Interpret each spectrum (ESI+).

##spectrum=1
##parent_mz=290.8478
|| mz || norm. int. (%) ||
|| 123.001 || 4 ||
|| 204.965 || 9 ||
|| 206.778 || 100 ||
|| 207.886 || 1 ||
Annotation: Likely inorganic or metal-containing ion. It comes off at 5.7 min. Energy setting: 35.

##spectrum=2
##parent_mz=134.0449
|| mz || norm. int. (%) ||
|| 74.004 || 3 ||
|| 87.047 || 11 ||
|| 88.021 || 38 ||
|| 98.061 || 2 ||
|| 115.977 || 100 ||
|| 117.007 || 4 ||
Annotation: Best ion formula, uncertain: C4H8NO4+. Much of the strong signal is not assigned to this ion. It comes off at 5.9 min. Energy setting: 35.

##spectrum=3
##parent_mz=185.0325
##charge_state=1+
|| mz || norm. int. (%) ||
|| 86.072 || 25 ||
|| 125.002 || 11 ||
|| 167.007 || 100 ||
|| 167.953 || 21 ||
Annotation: Best ion formula, uncertain: C5H10KN2O3+. This ion alone may not settle the call. Much of the strong signal is not assigned to this ion. It comes off at 5.9 min. Energy setting: 35.

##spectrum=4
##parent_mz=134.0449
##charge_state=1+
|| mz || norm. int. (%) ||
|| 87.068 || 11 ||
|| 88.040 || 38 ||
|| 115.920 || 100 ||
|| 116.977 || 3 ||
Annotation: Best ion formula, uncertain: C4H8NO4+. Much of the strong signal is not assigned to this ion. It comes off at 5.9 min. Energy setting: 35.

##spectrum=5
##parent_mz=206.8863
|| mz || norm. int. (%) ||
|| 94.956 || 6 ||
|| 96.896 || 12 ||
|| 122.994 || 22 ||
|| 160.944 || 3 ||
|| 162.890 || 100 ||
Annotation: Likely inorganic or metal-containing ion. It comes off at 5.7 min. Energy setting: 35.

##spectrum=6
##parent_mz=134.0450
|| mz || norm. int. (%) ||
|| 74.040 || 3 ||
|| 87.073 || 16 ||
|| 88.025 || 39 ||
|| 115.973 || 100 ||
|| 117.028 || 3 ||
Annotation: The ion is C4H8NO4+. Much of the strong signal is not assigned to this ion. It comes off at 5.9 min. Energy setting: 35.

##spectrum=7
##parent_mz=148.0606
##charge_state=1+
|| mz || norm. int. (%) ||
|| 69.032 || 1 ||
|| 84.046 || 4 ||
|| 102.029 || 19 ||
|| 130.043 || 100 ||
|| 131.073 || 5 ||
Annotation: The ion is C5H10NO4+. A better scan would help confirm this. Much of the strong signal is not assigned to this ion. It comes off at 6.1 min. Energy setting: 35.

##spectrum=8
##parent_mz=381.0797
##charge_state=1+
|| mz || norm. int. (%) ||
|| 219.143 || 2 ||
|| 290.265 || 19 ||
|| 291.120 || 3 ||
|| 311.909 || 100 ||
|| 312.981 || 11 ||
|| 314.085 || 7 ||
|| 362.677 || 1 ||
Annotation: Likely inorganic or metal-containing ion. A better scan would help confirm this. It comes off at 6.2 min. Energy setting: 35.

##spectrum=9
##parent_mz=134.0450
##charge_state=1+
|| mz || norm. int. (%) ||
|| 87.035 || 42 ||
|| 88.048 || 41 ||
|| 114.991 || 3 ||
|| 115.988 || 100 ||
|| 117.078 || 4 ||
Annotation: Best ion formula, uncertain: C4H8NO4+. A better scan would help confirm this. Much of the strong signal is not assigned to this ion. It comes off at 5.8 min. Energy setting: 35.

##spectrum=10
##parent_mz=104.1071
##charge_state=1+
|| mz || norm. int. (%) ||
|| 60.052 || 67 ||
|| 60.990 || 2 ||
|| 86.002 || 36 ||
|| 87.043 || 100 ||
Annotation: The ion is C5H14NO+. A better scan would help confirm this. Much of the strong signal is not assigned to this ion. It comes off at 6.0 min. Energy setting: 35.

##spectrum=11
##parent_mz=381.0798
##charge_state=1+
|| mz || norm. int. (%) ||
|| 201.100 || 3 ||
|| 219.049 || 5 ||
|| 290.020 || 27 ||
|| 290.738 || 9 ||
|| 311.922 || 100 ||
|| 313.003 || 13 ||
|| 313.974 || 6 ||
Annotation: Likely inorganic or metal-containing ion. A better scan would help confirm this. It comes off at 6.2 min. Energy setting: 35.

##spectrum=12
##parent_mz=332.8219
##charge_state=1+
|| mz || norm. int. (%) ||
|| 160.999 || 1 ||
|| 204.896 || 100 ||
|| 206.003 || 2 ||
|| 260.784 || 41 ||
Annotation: Likely inorganic or metal-containing ion. It comes off at 5.8 min. Energy setting: 35.

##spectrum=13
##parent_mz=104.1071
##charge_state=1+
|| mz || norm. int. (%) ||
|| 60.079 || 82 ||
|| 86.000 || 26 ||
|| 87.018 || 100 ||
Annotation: The ion is C5H14NO+. A better scan would help confirm this. Much of the strong signal is not assigned to this ion. It comes off at 6.1 min. Energy setting: 35.

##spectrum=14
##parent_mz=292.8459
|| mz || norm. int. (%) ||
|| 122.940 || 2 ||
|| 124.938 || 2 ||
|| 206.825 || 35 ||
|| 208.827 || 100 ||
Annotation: Likely inorganic or metal-containing ion. A better scan would help confirm this. It comes off at 5.7 min. Energy setting: 35.

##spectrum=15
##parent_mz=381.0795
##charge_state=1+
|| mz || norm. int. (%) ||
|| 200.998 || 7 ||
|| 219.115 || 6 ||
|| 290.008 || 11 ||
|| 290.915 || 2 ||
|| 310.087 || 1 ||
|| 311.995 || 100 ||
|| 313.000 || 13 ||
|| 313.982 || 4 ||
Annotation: Likely inorganic or metal-containing ion. A better scan would help confirm this. It comes off at 6.3 min. Energy setting: 35.

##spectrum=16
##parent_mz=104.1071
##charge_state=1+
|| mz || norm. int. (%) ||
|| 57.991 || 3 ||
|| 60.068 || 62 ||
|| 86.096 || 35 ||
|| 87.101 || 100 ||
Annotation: Best ion formula, uncertain: C5H14NO+. Much of the strong signal is not assigned to this ion. It comes off at 6.0 min. Energy setting: 35.

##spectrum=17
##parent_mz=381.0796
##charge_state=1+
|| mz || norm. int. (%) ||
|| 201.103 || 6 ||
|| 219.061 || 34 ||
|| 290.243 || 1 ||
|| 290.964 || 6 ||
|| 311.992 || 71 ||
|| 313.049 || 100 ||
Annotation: Likely inorganic or metal-containing ion. A better scan would help confirm this. It comes off at 6.1 min. Energy setting: 35.

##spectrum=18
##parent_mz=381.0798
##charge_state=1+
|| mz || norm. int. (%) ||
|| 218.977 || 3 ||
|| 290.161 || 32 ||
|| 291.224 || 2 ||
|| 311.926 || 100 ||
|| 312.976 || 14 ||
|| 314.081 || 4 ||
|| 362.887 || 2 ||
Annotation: Likely inorganic or metal-containing ion. It comes off at 6.2 min. Energy setting: 35.

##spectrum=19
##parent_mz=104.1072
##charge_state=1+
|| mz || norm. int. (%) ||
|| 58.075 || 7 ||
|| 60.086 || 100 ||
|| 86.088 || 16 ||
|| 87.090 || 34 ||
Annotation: Best ion formula, uncertain: C5H14NO+. A better scan would help confirm this. Much of the strong signal is not assigned to this ion. It comes off at 6.2 min. Energy setting: 35.

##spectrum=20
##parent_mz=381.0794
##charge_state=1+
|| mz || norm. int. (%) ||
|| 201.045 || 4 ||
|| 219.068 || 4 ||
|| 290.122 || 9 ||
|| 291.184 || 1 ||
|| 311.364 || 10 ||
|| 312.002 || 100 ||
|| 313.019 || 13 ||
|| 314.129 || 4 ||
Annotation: Likely inorganic or metal-containing ion. A better scan would help confirm this. It comes off at 6.3 min. Energy setting: 35.

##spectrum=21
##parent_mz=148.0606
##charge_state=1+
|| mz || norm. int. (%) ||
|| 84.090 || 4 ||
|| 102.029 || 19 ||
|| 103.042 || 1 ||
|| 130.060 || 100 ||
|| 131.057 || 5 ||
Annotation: The ion is C5H10NO4+. A better scan would help confirm this. Much of the strong signal is not assigned to this ion. It comes off at 6.1 min. Energy setting: 35.

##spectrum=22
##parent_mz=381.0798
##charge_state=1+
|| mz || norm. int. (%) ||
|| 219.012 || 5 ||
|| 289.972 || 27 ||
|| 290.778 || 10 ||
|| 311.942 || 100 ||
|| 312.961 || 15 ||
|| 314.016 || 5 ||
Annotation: Likely inorganic or metal-containing ion. It comes off at 6.2 min. Energy setting: 35.

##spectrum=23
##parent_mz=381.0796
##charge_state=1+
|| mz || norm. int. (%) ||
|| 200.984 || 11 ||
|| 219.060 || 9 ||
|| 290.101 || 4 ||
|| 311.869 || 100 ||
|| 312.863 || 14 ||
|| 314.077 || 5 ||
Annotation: Likely inorganic or metal-containing ion. It comes off at 6.3 min. Energy setting: 35.

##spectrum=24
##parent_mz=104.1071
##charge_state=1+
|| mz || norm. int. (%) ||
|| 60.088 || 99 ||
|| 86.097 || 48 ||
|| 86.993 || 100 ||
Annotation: Best ion formula, uncertain: C5H14NO+. A better scan would help confirm this. Much of the strong signal is not assigned to this ion. It comes off at 6.1 min. Energy setting: 35.

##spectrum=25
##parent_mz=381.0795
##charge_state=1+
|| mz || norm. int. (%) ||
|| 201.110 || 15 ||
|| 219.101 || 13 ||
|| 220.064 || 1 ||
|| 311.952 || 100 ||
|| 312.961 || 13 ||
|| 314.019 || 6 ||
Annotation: Likely inorganic or metal-containing ion. It comes off at 6.4 min. Energy setting: 35.

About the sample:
Listed for the study as a whole: Jatropha curcas, blank sample
Mass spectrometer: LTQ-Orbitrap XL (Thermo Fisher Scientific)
This injection: tissue: fruit; dev stage: stage 4; organism: Jatropha curcas; isolate: KDRI2022_SE15_JC0004
Data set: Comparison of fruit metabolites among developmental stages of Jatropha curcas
